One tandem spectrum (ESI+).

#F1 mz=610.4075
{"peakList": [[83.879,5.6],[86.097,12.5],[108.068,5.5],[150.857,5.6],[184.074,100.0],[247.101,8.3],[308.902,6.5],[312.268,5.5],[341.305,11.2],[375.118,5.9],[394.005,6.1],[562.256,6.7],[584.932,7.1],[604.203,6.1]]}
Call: Ion formula probably C30H61NO9P+. Confidence 0.66. It comes off at 5.9 min.
Peak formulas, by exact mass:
- 86.097 = C5H12N+
- 184.074 = C5H15NO4P+
- 312.268 = C22H34N+
- 341.305 = C21H41O3+

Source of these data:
Species: Mus sp.
Mass spectrometer: Q Exactive
Material: small intestine lumen contents
Title: Mice GI lumen contents
Tags: Metabolomics, Mice, Mice GI contents
